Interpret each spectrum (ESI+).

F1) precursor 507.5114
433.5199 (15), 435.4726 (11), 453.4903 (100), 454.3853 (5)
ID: Tentative composition C34H67O2+. A better scan would help confirm this. Much of the strong signal is not assigned to this ion. Elutes at 67.4 min.

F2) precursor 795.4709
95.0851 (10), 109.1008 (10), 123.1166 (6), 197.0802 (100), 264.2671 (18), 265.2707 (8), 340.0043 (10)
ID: Small ions: 123.1166 C9H15+, 109.1008 C8H13+, 95.0851 C7H11+. No formula scored well. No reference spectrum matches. Elutes at 66.8 min.

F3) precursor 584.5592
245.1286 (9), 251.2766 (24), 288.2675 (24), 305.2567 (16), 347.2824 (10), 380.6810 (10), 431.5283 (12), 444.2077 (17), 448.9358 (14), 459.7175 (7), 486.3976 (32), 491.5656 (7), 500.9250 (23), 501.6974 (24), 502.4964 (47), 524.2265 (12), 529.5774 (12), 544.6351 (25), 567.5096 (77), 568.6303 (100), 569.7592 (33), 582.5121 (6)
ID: Tentative composition C36H74NO4+. Elutes at 66.8 min.

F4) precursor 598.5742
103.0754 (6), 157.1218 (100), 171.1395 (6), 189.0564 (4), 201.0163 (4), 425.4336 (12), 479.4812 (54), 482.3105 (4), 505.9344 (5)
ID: Tentative composition C37H76NO4+. Elutes at 67.9 min.
Assigned peaks: 479.4812 C32H63O2+; 425.4336 C28H57O2+; 157.1218 C9H17O2+; 103.0754 C5H11O2+

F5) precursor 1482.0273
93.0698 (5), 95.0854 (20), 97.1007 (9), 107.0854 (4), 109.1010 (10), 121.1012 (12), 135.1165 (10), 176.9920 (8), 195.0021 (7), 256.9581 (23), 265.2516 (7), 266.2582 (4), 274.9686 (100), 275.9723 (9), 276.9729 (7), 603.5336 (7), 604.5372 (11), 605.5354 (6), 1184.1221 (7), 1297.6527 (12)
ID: Tentative composition C81H150NaO17P2+. Likely class: Glycerophospholipids. The selected precursor is its M+2 isotope peak. Elutes at 68.0 min.

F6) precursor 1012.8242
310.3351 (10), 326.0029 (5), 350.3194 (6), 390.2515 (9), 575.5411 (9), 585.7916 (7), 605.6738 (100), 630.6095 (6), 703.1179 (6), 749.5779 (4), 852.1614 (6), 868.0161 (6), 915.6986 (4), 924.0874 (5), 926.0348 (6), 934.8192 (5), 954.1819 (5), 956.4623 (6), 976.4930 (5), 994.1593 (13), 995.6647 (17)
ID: Ion formula C59H115NO9P+; adduct and structure open. A better scan would help confirm this. Elutes at 67.1 min.

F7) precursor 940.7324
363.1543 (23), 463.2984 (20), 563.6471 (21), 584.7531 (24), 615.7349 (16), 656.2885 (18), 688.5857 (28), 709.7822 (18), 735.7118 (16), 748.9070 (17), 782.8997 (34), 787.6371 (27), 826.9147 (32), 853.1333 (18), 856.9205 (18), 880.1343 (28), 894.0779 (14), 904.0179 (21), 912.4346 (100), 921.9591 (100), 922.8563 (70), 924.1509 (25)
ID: Tentative composition C61H98NO6+. A better scan would help confirm this. Elutes at 68.1 min.

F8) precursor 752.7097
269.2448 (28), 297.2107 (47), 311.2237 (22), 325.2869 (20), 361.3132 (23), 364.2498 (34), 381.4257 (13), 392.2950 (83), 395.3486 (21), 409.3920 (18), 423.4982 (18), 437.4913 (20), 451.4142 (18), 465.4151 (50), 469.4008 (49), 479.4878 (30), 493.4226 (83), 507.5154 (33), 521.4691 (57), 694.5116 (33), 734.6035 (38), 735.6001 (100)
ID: Tentative composition C47H94NO5+. Elutes at 67.3 min.

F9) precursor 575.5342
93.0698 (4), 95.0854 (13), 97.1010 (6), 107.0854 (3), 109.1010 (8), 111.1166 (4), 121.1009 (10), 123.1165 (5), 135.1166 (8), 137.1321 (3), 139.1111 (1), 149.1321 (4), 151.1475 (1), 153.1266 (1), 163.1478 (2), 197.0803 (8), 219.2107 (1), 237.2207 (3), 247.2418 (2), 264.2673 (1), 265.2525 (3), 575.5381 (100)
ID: Tentative composition C36H72NaO3+. This ion alone may not settle the call. Elutes at 67.6 min.
Assigned peaks: 575.5381 C36H72NaO3+ precursor; 265.2525 C18H33O+; 247.2418 C18H31+; 237.2207 C16H29O+; 219.2107 C16H27+; 163.1478 C12H19+; 153.1266 C10H17O+; 151.1475 C11H19+; 149.1321 C11H17+; 139.1111 C9H15O+; 137.1321 C10H17+; 135.1166 C10H15+; 123.1165 C9H15+; 121.1009 C9H13+; 111.1166 C8H15+; 109.1010 C8H13+; 107.0854 C8H11+; 97.1010 C7H13+; 95.0854 C7H11+; 93.0698 C7H9+

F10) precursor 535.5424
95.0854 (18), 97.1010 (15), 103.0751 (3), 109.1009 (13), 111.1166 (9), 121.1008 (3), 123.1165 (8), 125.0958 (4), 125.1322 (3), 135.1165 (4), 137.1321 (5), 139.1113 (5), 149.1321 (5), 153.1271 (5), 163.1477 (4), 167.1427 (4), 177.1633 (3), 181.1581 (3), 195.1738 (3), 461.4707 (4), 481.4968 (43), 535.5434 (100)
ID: Tentative composition C36H71O2+. This ion alone may not settle the call. Elutes at 67.5 min.
Assigned peaks: 535.5434 C36H71O2+ precursor; 481.4968 C32H65O2+ loss of C4H6; 461.4707 C32H61O+ loss of C4H10O; 195.1738 C13H23O+; 181.1581 C12H21O+; 177.1633 C13H21+; 167.1427 C11H19O+; 163.1477 C12H19+; 153.1271 C10H17O+; 149.1321 C11H17+; 139.1113 C9H15O+; 137.1321 C10H17+; 135.1165 C10H15+; 125.1322 C9H17+; 125.0958 C8H13O+; 123.1165 C9H15+; 121.1008 C9H13+; 111.1166 C8H15+; 109.1009 C8H13+; 103.0751 C5H11O2+; 97.1010 C7H13+; 95.0854 C7H11+

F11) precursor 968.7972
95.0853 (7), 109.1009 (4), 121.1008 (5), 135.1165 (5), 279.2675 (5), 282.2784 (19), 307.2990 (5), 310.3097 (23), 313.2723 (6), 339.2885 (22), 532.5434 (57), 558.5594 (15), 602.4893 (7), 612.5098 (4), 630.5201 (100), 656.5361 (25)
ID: Tentative composition C57H111NO8P+. Elutes at 66.9 min.
Assigned peaks: 656.5361 C38H75NO5P+; 630.5201 C36H73NO5P+; 612.5098 C36H71NO4P+; 602.4893 C34H69NO5P+; 558.5594 C38H72NO+; 339.2885 C21H39O3+; 313.2723 C19H37O3+; 310.3097 C20H40NO+; 307.2990 C21H39O+; 282.2784 C18H36NO+; 279.2675 C19H35O+; 135.1165 C10H15+; 121.1008 C9H13+; 109.1009 C8H13+; 95.0853 C7H11+

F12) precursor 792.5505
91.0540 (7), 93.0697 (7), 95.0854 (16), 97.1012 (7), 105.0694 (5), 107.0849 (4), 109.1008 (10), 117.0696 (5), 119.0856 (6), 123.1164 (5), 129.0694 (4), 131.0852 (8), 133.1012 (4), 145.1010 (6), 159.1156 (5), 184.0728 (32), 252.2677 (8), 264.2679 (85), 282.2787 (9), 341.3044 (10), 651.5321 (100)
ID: Ion formula C45H79NO8P+; adduct and structure open. Likely class: Glycerophospholipids. Elutes at 68.0 min.
Assigned peaks: 341.3044 C21H41O3+; 282.2787 C18H36NO+; 264.2679 C18H34N+; 252.2677 C17H34N+; 184.0728 C5H15NO4P+; 159.1156 C12H15+; 145.1010 C11H13+; 133.1012 C10H13+; 131.0852 C10H11+; 129.0694 C10H9+; 123.1164 C9H15+; 119.0856 C9H11+; 117.0696 C9H9+; 109.1008 C8H13+; 107.0849 C8H11+; 105.0694 C8H9+; 97.1012 C7H13+; 95.0854 C7H11+; 93.0697 C7H9+; 91.0540 C7H7+

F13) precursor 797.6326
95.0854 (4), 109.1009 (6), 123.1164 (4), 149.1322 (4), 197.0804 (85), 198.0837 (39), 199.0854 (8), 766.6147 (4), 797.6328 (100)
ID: Small ions: 109.1009 C8H13+, 95.0854 C7H11+. No formula scored well. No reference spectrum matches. Elutes at 67.5 min.

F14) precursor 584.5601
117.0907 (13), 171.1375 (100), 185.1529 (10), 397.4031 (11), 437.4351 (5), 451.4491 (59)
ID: [M+NH4]+ of C36H70O4; a weak lead is FAHFA 36:0, CCCCCCCCCCCCCCCCCC(=O)OC(CCCCCCCCC)CCCCCCCC(=O)O or something close to it. A better scan would help confirm this. Elutes at 67.0 min.
Assigned peaks: 451.4491 C30H59O2+; 437.4351 C29H57O2+; 397.4031 C26H53O2+; 185.1529 C11H21O2+; 171.1375 C10H19O2+; 117.0907 C6H13O2+

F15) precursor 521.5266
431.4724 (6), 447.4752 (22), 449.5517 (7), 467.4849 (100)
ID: Likely inorganic or metal-containing ion. A better scan would help confirm this. Elutes at 66.7 min.

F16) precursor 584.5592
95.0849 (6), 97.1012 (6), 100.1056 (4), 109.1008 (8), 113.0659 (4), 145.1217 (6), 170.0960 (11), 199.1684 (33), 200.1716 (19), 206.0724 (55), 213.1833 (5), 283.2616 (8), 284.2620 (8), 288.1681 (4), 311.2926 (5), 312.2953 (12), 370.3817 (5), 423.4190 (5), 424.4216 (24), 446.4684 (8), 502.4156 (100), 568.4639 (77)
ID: Tentative composition C36H74NO4+. Much of the strong signal is not assigned to this ion. Elutes at 66.7 min.

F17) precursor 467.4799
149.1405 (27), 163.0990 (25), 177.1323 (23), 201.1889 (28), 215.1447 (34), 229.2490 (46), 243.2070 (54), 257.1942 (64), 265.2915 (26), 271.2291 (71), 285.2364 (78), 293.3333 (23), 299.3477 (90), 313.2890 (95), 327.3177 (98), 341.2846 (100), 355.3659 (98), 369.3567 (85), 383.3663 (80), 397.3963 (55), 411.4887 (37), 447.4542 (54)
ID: Tentative composition C31H63O2+. A better scan would help confirm this. Much of the strong signal is not assigned to this ion. Elutes at 66.8 min.

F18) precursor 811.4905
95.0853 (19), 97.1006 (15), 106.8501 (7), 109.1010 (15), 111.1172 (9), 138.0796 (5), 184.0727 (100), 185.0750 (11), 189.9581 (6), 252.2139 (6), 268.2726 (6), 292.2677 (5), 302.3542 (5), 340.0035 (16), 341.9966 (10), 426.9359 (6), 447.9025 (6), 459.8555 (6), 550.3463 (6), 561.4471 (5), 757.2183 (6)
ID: Small ions: 111.1172 C8H15+, 109.1010 C8H13+, 97.1006 C7H13+, 95.0853 C7H11+. No formula scored well. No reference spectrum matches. Elutes at 67.5 min.

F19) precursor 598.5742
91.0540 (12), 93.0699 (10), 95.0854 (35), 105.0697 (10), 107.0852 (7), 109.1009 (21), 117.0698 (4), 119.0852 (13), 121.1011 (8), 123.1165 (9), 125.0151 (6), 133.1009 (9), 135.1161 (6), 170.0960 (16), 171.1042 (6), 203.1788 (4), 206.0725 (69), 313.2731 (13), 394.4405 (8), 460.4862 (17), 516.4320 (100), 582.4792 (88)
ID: Tentative composition C37H76NO4+. Elutes at 67.3 min.

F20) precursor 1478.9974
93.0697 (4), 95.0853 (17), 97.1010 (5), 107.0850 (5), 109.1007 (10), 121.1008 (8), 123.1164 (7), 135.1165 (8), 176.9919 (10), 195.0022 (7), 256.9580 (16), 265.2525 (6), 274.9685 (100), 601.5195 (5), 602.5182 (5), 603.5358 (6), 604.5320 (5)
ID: Small ions: 135.1165 C10H15+, 123.1164 C9H15+, 121.1008 C9H13+, 109.1007 C8H13+, 97.1010 C7H13+, 95.0853 C7H11+. No formula scored well. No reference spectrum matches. Elutes at 68.2 min.

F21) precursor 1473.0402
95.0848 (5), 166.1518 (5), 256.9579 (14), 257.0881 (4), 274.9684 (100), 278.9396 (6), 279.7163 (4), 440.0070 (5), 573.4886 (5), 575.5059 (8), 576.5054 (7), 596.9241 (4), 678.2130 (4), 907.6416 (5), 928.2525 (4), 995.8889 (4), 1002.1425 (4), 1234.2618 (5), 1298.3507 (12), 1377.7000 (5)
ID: Tentative composition C81H152NO17P2+. This ion alone may not settle the call. Elutes at 66.3 min.
Assigned peaks: 95.0848 C7H11+

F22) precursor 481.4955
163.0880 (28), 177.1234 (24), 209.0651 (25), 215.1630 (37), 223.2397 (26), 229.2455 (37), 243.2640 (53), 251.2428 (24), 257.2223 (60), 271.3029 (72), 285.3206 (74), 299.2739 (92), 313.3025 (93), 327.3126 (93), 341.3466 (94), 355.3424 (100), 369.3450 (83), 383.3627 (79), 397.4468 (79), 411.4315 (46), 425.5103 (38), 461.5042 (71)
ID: Tentative composition C32H65O2+. A better scan would help confirm this. Much of the strong signal is not assigned to this ion. Elutes at 67.5 min.

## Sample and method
Source: Mus musculus
Acquired on: LTQ Orbitrap Velos
Strain: C57BL/6J
Material: brain cortex
Time: 6 days
Extract: MPLEx chloroform/methanol, lipid phase
Method: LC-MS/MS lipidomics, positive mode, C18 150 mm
Treatment: West Nile virus E218A mutant
Study: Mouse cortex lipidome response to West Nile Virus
